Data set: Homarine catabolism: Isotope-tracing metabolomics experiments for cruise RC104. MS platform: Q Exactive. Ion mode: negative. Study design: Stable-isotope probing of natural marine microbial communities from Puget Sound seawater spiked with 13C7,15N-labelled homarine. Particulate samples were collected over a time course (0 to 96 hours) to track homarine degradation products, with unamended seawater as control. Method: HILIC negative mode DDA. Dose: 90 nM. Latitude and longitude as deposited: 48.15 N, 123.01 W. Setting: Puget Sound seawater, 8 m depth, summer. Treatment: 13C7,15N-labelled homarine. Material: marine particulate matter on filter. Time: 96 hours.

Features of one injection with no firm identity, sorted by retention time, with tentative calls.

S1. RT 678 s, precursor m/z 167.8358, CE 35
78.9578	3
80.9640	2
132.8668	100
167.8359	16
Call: Likely inorganic or metal-containing ion. This scan alone may not settle the call.

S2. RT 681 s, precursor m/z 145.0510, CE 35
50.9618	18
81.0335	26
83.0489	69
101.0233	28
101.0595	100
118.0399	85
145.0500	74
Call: Tentative composition C6H9O4-. This scan alone may not settle the call. The spectrum may be mixed.
Assigned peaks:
  81.0335 C5H5O- loss of CH2O2 + H2O
  83.0489 C5H7O- loss of CH2O3
  101.0233 C4H5O3- loss of C2H4O
  101.0595 C5H9O2- loss of CO2
  145.0500 precursor

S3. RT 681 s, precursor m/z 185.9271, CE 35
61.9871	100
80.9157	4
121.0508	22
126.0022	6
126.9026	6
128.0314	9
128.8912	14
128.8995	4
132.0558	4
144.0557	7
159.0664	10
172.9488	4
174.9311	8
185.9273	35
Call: Likely inorganic or metal-containing ion.

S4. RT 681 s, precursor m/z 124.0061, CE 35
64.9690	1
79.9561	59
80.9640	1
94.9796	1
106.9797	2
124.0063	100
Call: Likely inorganic or metal-containing ion.

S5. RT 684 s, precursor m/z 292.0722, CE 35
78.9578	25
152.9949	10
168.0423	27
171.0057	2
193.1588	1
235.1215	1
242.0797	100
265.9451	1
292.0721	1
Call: Composition C8H20ClNO6P-; not identified further.

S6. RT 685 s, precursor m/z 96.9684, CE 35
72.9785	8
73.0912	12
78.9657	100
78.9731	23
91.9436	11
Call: Likely inorganic or metal-containing ion.

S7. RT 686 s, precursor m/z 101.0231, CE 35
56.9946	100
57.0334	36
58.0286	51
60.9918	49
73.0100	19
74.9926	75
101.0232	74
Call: C4H5O3-; most likely C4H6O3 as [M-H]-. No structure assigned. The spectrum may be mixed.

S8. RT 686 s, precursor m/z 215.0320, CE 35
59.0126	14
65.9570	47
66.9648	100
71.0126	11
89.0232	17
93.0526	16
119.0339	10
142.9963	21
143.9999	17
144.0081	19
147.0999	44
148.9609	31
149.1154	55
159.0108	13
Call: Tentative composition C5H12O7P-. Another ion of the same compound would help confirm this.

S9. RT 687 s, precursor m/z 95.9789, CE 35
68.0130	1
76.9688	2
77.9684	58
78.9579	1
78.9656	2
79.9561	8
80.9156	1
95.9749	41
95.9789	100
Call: Likely inorganic or metal-containing ion.

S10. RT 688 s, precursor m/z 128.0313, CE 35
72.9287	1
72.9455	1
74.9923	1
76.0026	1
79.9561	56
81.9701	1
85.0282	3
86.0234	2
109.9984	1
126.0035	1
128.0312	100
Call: Likely inorganic or metal-containing ion.

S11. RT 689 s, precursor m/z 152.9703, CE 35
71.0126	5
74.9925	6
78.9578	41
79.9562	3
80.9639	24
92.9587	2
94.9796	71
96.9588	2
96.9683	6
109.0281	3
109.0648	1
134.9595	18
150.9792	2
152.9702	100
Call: Likely inorganic or metal-containing ion.

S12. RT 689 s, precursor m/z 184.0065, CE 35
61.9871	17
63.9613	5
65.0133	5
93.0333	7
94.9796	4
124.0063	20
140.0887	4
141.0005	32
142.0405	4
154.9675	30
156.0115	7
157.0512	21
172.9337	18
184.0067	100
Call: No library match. No confident formula. Precursor loses HNCO to 141.0005.

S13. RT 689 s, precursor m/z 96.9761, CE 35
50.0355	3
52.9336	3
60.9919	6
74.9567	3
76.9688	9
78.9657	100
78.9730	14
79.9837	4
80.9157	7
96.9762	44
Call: Likely inorganic or metal-containing ion. The spectrum may be mixed.

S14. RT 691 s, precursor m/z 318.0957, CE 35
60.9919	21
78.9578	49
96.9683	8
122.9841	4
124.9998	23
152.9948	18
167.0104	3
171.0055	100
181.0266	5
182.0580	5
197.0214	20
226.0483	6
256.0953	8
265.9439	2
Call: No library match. Tentative formulas, best first: C9H21NO9P- 0.71. Assuming C9H21NO9P-: assigned ions: 171.0055 C3H8O6P-, 152.9948 C3H6O5P-, 124.9998 C2H6O4P-, 122.9841 C2H4O4P-, 96.9683 H2O4P-, 78.9578 O3P-, 60.9919 CHO3-.

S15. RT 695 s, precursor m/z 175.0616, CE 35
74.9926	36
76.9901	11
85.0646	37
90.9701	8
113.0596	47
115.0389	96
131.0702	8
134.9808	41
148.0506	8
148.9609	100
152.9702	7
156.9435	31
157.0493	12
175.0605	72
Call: Tentative composition C7H11O5-. This spectrum alone may not be enough to confirm it.

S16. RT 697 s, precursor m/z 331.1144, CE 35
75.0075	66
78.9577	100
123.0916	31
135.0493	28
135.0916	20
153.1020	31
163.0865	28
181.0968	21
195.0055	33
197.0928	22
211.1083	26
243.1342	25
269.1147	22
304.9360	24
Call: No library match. No confident formula. Low-mass fragments fit 153.1020 C8H13N2O-, 135.0916 C8H11N2-, 123.0916 C7H11N2-, 75.0075 C2H3O3-.

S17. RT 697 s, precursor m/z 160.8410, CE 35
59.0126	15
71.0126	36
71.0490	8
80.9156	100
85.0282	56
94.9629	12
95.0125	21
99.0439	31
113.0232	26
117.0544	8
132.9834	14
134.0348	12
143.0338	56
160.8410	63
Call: Likely inorganic or metal-containing ion. This scan alone may not settle the call.

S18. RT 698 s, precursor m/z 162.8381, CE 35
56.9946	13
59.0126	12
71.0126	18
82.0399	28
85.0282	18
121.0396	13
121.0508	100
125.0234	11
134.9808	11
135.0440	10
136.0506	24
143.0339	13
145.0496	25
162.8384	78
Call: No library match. No confident formula.

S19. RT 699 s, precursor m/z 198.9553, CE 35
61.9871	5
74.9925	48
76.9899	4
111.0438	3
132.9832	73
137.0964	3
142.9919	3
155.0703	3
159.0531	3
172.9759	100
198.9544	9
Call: Likely inorganic or metal-containing ion.

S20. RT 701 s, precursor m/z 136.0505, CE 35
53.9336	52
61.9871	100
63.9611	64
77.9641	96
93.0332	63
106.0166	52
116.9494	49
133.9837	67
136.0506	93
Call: Tentative composition C6H6N3O-. This scan alone may not settle the call.

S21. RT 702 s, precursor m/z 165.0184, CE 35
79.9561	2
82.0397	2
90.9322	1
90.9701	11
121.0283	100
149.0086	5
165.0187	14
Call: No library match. Tentative formulas, best first: C8H5O4- 0.78. If right, neutral C8H6O4, [M-H]-. Precursor loses CO2 to 121.0283.

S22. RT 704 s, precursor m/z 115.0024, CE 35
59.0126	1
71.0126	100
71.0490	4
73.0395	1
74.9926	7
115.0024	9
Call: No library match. No confident formula. Precursor loses CO2 to 71.0126. Low-mass fragments fit 71.0126 C3H3O2-.

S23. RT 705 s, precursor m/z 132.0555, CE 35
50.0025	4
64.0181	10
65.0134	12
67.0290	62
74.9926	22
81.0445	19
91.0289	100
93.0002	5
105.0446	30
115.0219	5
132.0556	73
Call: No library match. No confident formula. Precursor loses HCN to 105.0446. Low-mass fragments fit 105.0446 C6H5N2-, 91.0289 C5H3N2-, 64.0181 C4H2N-.

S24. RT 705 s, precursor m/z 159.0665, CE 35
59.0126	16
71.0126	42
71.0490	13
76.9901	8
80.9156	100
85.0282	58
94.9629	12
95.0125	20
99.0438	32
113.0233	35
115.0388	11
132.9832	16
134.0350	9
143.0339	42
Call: Tentative composition C7H11O4-.
Assigned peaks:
  59.0126 C2H3O2- loss of C5H8O2
  71.0126 C3H3O2- loss of C4H8O2
  71.0490 C4H7O- loss of C3H4O3
  85.0282 C4H5O2- loss of C3H6O2
  95.0125 C5H3O2- loss of C2H8O2
  99.0438 C5H7O2- loss of C2H4O2
  113.0233 C5H5O3- loss of C2H6O
  115.0388 C5H7O3- loss of C2H4O
  143.0339 C6H7O4- loss of CH4

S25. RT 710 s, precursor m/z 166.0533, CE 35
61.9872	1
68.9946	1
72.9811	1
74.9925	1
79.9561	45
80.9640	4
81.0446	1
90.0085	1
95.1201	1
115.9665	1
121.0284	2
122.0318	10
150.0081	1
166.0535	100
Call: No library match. Tentative formulas, best first: C5H12NO3S- 0.45.

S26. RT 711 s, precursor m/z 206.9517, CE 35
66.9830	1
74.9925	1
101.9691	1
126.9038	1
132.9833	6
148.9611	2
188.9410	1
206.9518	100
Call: Likely inorganic or metal-containing ion. This scan alone may not settle the call.

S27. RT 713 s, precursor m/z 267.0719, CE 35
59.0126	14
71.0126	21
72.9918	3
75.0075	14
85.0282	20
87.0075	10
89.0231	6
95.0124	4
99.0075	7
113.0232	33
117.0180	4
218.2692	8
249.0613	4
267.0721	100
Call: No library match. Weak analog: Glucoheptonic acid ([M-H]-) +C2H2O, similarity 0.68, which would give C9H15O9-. Tentative formulas, best first: C9H15O9- 0.82; C10H11N4O5- 0.12. If right, neutral C9H16O9, [M-H]-. Assuming C9H15O9-: fragments: 117.0180 C4H5O4-, 113.0232 C5H5O3-, 99.0075 C4H3O3-, 95.0124 C5H3O2-, 89.0231 C3H5O3-, 87.0075 C3H3O3-, 85.0282 C4H5O2-, 75.0075 C2H3O3-, 72.9918 C2HO3-, 71.0126 C3H3O2-, 59.0126 C2H3O2-. Precursor loses C6H12O6 to 87.0075.

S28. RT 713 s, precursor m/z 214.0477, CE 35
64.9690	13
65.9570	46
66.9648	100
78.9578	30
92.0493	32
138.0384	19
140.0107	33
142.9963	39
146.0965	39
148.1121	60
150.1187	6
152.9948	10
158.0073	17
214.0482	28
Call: Tentative composition C5H13NO6P-. The spectrum may be mixed.

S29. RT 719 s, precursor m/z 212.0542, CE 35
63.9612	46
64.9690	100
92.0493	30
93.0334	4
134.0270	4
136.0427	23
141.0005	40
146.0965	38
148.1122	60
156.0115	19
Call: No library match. No confident formula. Low-mass fragments fit 92.0493 C6H6N-.
